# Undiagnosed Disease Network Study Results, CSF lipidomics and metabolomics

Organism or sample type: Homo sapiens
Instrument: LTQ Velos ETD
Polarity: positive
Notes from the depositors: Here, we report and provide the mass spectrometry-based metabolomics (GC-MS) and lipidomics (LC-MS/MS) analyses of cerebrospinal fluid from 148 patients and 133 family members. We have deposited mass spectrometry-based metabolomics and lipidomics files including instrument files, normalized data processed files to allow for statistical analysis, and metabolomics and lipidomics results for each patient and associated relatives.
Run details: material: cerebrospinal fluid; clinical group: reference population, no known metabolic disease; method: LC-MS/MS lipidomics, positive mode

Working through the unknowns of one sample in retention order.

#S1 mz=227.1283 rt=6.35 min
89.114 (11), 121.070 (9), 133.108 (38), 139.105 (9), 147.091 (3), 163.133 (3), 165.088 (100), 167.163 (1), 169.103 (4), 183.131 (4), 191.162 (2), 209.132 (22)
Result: Composition C12H19O4+; not identified further. A better scan would help confirm this. Much of the strong signal is not assigned to this ion.

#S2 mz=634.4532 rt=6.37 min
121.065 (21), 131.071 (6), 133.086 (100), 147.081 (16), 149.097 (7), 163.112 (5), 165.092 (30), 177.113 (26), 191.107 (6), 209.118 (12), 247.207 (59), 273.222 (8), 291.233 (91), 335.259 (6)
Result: Tentatively Nonoxynol-9, CCCCCCCCCc1ccc(OCCOCCOCCOCCOCCOCCOCCOCCOCCO)cc1 (C33H60O10, [M+NH4]+). Class: Phenol ethers. Confidence 0.53.
Peaks: 121.065 C8H9O+; 131.071 C6H11O3+; 133.086 C6H13O3+; 147.081 C10H11O+; 149.097 C10H13O+; 163.112 C11H15O+; 165.092 C10H13O2+; 177.113 C8H17O4+; 191.107 C12H15O2+; 209.118 C12H17O3+; 247.207 C17H27O+; 273.222 C19H29O+; 291.233 C19H31O2+; 335.259 C21H35O3+
Ranked candidates for C33H60O10 [M+NH4]+: Nonoxynol-9, CCCCCCCCCc1ccc(OCCOCCOCCOCCOCCOCCOCCOCCOCCO)cc1 (0.53); CCC(C)CCC(CC)c1ccc(OCCOCCOCCOCCOCCOCCOCCOCCOCCO)cc1 (0.07); CCC(C)CC(C)(CC)c1ccc(OCCOCCOCCOCCOCCOCCOCCOCCOCCO)cc1 (0.06); CCCCCCC(C)(C)c1ccc(OCCOCCOCCOCCOCCOCCOCCOCCOCCO)cc1 (0.05); not listed (0.29)

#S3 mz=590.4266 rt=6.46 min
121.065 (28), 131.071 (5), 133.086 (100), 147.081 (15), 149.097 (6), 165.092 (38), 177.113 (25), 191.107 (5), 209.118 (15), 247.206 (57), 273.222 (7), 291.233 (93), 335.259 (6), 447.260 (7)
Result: Tentatively CCCCCCCCCc1ccc(OCCOCCOCCOCCOCCOCCOCCOCCO)cc1 or a related isomer (C31H56O9, [M+NH4]+). Confidence 0.52.
Peaks: 121.065 C8H9O+; 131.071 C6H11O3+; 147.081 C10H11O+; 149.097 C10H13O+; 165.092 C10H13O2+; 191.107 C12H15O2+; 209.118 C12H17O3+; 247.206 C17H27O+; 273.222 C19H29O+; 291.233 C19H31O2+; 447.260 C22H39O9+
Ranked candidates for C31H56O9 [M+NH4]+: CCCCCCCCCc1ccc(OCCOCCOCCOCCOCCOCCOCCOCCO)cc1 (0.32); CCCCCCC(C)(C)c1ccc(OCCOCCOCCOCCOCCOCCOCCOCCO)cc1 (0.06); CCC(C)CCC(CC)c1ccc(OCCOCCOCCOCCOCCOCCOCCOCCO)cc1 (0.04); CCCCC(CCCC)c1ccc(OCCOCCOCCOCCOCCOCCOCCOCCO)cc1 (0.04); CCCCCC(C)(CC)c1ccc(OCCOCCOCCOCCOCCOCCOCCOCCO)cc1 (0.03); not listed (0.51)

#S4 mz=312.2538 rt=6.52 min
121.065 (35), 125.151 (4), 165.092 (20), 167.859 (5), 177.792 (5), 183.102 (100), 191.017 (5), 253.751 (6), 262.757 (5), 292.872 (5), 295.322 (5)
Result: Tentatively NP-40, CC(C)(C)CC(C)(C)c1ccc(OCCOCCO)cc1 (C18H30O3, [M+NH4]+). Confidence 0.54.
Peaks: 121.065 C8H9O+; 165.092 C10H13O2+; 183.102 C10H15O3+
Ranked candidates for C18H30O3 [M+NH4]+: NP-40, CC(C)(C)CC(C)(C)c1ccc(OCCOCCO)cc1 (0.54); not listed (0.46)

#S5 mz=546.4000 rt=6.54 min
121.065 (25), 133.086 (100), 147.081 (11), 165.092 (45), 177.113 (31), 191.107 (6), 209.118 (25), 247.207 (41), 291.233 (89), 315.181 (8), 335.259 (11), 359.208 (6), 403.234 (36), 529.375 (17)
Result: Tentatively CCCCCCCCCc1ccc(OCCOCCOCCOCCOCCOCCOCCO)cc1 or a related isomer (C29H52O8, [M+NH4]+). Confidence 0.51.
Peaks: 121.065 C8H9O+; 147.081 C10H11O+; 165.092 C10H13O2+; 191.107 C12H15O2+; 209.118 C12H17O3+; 247.207 C17H27O+; 291.233 C19H31O2+; 315.181 C16H27O6+; 359.208 C18H31O7+; 403.234 C20H35O8+; 529.375 C29H53O8+ loss of NH3
Ranked candidates for C29H52O8 [M+NH4]+: CCCCCCCCCc1ccc(OCCOCCOCCOCCOCCOCCOCCO)cc1 (0.21); CCCCCCC(C)(C)c1ccc(OCCOCCOCCOCCOCCOCCOCCO)cc1 (0.17); not listed (0.62)

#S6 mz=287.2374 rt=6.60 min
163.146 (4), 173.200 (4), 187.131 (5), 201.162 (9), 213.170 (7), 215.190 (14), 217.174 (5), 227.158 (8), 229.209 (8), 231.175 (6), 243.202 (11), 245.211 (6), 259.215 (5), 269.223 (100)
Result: Composition C20H31O+; not identified further. A better scan would help confirm this.

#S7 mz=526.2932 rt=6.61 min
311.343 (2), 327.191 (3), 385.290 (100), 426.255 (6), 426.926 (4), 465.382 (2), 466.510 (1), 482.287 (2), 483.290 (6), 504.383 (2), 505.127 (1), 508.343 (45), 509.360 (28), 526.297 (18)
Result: A weak lead: LPE 22:6, C27H44NO7P, [M+H]+. A better scan would help confirm this. Confidence 0.59.

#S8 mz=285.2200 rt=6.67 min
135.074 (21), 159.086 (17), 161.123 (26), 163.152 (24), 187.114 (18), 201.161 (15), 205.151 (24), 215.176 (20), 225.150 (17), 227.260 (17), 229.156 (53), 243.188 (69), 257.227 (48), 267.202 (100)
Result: Losses from the precursor: CO to 257.227.

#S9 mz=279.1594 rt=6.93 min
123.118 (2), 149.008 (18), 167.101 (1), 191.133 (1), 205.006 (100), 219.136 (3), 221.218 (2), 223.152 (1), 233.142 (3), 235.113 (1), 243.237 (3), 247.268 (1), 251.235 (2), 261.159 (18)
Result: Composition C16H23O4+; not identified further. A better scan would help confirm this. Much of the strong signal is not assigned to this ion.

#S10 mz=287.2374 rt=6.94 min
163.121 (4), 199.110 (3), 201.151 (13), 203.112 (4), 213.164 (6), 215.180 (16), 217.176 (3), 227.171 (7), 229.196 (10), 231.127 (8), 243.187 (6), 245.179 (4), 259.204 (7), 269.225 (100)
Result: Ion C20H31O+, likely [M+H]+ of C20H30O; structure open.

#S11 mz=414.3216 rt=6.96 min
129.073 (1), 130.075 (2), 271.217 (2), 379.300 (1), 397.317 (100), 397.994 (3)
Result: Tentative composition C23H44NO5+. A better scan would help confirm this.

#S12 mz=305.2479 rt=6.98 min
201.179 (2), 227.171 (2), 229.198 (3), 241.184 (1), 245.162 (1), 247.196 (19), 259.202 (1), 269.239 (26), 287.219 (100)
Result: Tentative composition C20H33O2+. A better scan would help confirm this. Much of the strong signal is not assigned to this ion.

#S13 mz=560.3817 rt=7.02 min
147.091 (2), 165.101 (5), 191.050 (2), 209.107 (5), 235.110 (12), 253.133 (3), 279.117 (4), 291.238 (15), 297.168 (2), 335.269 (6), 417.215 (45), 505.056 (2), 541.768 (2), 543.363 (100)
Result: Tentative composition C29H54NO9+. A better scan would help confirm this.

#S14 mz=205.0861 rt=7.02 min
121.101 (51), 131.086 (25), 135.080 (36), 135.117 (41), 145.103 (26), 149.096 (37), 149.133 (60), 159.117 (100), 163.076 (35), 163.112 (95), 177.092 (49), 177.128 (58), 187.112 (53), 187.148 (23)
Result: Tentative composition C12H13O3+. A better scan would help confirm this.

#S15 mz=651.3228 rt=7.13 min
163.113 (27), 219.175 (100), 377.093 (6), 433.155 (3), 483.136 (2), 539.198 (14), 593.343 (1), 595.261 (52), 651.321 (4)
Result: Losses from the precursor: C4H8 to 595.261. Candidate ion formulas, none certain: C30H51O15+, score 0.89. If right, neutral C30H50O15, [M+H]+. If C30H51O15+: fragments: 595.261 C26H43O15+, 539.198 C22H35O15+, 377.093 C11H21O14+, 219.175 C15H23O+, 163.113 C11H15O+.

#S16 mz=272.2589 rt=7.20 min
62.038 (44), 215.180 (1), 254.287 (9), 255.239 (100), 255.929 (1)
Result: Composition C16H34NO2+; not identified further. Much of the strong signal is not assigned to this ion.

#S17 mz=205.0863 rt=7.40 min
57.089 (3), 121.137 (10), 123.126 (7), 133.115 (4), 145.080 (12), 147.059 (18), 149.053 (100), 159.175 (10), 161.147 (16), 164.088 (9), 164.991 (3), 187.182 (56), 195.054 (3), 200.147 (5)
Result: Tentative composition C12H13O3+. A better scan would help confirm this. Much of the strong signal is not assigned to this ion.

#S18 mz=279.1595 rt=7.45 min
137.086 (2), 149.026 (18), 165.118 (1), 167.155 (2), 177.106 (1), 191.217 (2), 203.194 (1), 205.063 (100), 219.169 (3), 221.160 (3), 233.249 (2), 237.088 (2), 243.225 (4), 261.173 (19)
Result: Composition C16H23O4+; not identified further. A better scan would help confirm this. Much of the strong signal is not assigned to this ion.

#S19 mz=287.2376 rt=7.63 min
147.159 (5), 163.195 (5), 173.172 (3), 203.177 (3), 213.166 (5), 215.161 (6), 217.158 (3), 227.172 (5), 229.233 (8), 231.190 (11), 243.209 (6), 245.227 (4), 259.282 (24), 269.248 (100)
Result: Composition C20H31O+; not identified further. A better scan would help confirm this. Much of the strong signal is not assigned to this ion.

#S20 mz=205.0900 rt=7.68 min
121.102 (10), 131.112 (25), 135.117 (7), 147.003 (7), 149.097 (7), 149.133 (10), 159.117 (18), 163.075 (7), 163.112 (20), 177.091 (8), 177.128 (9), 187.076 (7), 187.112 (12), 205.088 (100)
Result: Not annotated.

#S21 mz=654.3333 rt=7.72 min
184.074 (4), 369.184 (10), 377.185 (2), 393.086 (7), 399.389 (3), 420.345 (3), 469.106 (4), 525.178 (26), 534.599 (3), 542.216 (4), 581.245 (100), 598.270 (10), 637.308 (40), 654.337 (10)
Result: Tentative composition C33H54NO8P2+. Confidence 0.58.
Peaks: 369.184 C19H30O5P+; 393.086 C15H23O8P2+; 581.245 C29H43O8P2+ loss of C4H11N; 598.270 C29H46NO8P2+ loss of C4H8; 637.308 C33H51O8P2+ loss of NH3; 654.337 C33H54NO8P2+ (precursor)
Ranked candidates for C33H50O8P2 [M+NH4]+: CC(C)(C)c1ccc(OP2(=O)OCC3(CO2)COP(=O)(Oc2ccc(C(C)(C)C)cc2C(C)(C)C)OC3)c(C(C)(C)C)c1 (0.33); not listed (0.67)

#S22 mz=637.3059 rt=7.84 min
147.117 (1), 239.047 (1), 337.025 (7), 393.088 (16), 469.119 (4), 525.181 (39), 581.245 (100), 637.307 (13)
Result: Tentative composition C33H51O8P2+. Another ion of the same compound would help confirm this. Confidence 0.71.
Peaks: 337.025 C11H15O8P2+; 393.088 C15H23O8P2+; 469.119 C21H27O8P2+; 525.181 C25H35O8P2+; 581.245 C29H43O8P2+ loss of C4H8; 637.307 C33H51O8P2+ (precursor)

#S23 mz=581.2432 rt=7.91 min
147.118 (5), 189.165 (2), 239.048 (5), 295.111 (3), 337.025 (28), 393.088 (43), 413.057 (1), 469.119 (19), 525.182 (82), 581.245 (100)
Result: Losses from the precursor: C4H8 to 525.182. Low-mass fragments fit 147.118 C11H15+. Candidate ion formulas, none certain: C29H43O8P2+, score 0.20.

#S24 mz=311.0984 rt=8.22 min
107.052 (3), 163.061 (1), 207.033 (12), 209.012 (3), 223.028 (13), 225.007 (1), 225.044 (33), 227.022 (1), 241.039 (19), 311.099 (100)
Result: Reads as siloxane background ion. Confidence 0.95.

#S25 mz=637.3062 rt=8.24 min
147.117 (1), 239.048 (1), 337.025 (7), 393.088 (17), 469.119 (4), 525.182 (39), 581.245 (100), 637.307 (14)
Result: Losses from the precursor: C4H8 to 581.245. Candidate ion formulas, none certain: C33H51O8P2+, score 0.44; C29H49O15+, score 0.34.

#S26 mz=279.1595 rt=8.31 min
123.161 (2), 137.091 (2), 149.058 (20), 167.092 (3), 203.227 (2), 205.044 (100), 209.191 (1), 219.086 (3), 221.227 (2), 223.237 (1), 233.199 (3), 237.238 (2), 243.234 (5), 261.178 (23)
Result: Composition C16H23O4+; not identified further. A better scan would help confirm this. Much of the strong signal is not assigned to this ion.

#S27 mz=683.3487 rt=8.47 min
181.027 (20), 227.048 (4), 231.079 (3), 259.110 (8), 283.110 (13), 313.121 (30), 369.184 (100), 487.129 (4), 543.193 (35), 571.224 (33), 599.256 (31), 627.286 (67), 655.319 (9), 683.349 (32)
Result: Tentative composition C35H57O9P2+. Another ion of the same compound would help confirm this. Confidence 0.73.
Peaks: 181.027 C5H10O5P+; 259.110 C12H20O4P+; 283.110 C14H20O4P+; 313.121 C15H22O5P+; 369.184 C19H30O5P+; 543.193 C25H37O9P2+; 571.224 C27H41O9P2+; 599.256 C29H45O9P2+ loss of C6H12; 627.286 C31H49O9P2+ loss of C4H8; 655.319 C33H53O9P2+ loss of C2H4; 683.349 C35H57O9P2+ (precursor)

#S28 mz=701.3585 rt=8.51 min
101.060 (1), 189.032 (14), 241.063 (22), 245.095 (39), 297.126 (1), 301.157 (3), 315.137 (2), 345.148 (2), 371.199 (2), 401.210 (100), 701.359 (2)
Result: Tentative composition C35H59O10P2+. Confidence 0.75.
Peaks: 189.032 C7H10O4P+; 241.063 C11H14O4P+; 245.095 C11H18O4P+; 401.210 C20H34O6P+; 701.359 C35H59O10P2+ (precursor)

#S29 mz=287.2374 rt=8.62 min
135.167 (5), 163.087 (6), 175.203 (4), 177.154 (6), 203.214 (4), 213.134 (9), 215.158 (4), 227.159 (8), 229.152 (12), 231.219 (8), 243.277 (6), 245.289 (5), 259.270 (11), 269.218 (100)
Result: Tentative composition C20H31O+. A better scan would help confirm this.
